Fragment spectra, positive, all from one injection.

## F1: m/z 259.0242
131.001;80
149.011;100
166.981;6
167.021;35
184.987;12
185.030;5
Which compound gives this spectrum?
Likely metal adduct ion. It comes off at 4.8 min.

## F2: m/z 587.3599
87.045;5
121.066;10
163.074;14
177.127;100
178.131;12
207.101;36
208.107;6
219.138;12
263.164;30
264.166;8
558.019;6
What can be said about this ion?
C34H51O8+; most likely C34H50O8 as [M+H]+. No structure assigned. It comes off at 7.8 min.
Peak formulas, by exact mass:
  m/z 87.045 C4H7O2+
  m/z 121.066 C8H9O+
  m/z 177.127 C12H17O+
  m/z 207.101 C12H15O3+
  m/z 219.138 C14H19O2+
  m/z 263.164 C16H23O3+
Chance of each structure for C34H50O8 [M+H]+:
  Cc1cc(CCC(=O)OCCOCCOCCOC(=O)CCc2cc(C)c(O)c(C(C)(C)C)c2)cc(C(C)(C)C)c1O (0.30)
  other (0.70)

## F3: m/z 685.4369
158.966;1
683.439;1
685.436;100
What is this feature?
The ion is C42H63NaO4P+. This ion alone may not settle the call. It comes off at 11.4 min.

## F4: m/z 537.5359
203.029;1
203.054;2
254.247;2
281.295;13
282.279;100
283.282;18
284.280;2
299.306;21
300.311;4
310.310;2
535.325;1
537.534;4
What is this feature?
Tentatively N-[2-(hexadecanoylamino)ethyl]hexadecanamide, CCCCCCCCCCCCCCCC(=O)NCCNC(=O)CCCCCCCCCCCCCCC or a related isomer (C34H68N2O2, [M+H]+). It comes off at 11.8 min.
Peak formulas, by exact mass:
  m/z 281.295 C18H37N2+
  m/z 282.279 C18H36NO+
  m/z 299.306 C18H39N2O+
  m/z 537.534 precursor
Chance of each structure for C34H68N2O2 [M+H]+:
  N-[2-(hexadecanoylamino)ethyl]hexadecanamide, CCCCCCCCCCCCCCCC(=O)NCCNC(=O)CCCCCCCCCCCCCCC (0.68)
  other (0.32)

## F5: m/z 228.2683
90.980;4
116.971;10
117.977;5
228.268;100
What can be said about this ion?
Best ion formula, uncertain: C15H34N+. It comes off at 12.3 min.

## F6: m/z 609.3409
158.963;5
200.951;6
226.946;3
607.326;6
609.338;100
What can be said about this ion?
Best ion formula, uncertain: C34H50NaO8+. This ion alone may not settle the call. It comes off at 13.1 min.

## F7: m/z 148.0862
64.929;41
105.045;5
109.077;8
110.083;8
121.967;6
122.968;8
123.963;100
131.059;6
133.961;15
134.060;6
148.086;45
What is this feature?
Not annotated. It comes off at 13.2 min.

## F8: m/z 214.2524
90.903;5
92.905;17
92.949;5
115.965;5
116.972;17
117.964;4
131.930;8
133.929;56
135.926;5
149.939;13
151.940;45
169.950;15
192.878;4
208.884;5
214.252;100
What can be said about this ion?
Best ion formula, uncertain: C14H32N+. Some main peaks are unassigned, so the spectrum may be mixed. It comes off at 13.2 min.

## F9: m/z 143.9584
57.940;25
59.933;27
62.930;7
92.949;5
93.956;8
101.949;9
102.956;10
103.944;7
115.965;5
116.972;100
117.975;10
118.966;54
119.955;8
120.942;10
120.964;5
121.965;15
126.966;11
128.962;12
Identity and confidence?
Likely inorganic or metal-containing ion. It comes off at 13.2 min.

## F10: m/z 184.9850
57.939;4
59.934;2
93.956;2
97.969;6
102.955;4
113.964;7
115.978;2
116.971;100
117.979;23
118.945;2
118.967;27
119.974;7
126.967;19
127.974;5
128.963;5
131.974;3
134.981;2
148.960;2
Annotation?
Likely inorganic or metal-containing ion. It comes off at 13.2 min.

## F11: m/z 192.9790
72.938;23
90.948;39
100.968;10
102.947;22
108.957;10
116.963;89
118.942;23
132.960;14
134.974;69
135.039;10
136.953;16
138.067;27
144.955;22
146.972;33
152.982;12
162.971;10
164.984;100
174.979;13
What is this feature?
Likely inorganic or metal-containing ion. It comes off at 13.4 min.

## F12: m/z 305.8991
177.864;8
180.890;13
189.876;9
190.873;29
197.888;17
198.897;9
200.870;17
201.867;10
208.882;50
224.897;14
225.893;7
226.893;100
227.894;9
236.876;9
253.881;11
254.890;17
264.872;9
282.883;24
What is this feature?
Likely inorganic or metal-containing ion. It comes off at 13.4 min.

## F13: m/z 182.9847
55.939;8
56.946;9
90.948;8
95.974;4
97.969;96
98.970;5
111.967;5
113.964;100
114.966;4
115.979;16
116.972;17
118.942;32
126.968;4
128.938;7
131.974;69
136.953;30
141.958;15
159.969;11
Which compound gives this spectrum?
Likely inorganic or metal-containing ion. It comes off at 13.4 min.

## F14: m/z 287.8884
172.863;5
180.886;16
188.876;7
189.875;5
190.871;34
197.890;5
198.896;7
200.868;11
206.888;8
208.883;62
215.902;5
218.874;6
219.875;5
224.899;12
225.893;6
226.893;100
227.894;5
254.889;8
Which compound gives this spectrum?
Likely inorganic or metal-containing ion. It comes off at 13.4 min.

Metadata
Mass spectrometer: maXis
Run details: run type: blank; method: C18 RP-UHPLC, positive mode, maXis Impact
Title: GFOP - Food - Plate8 normalLQ
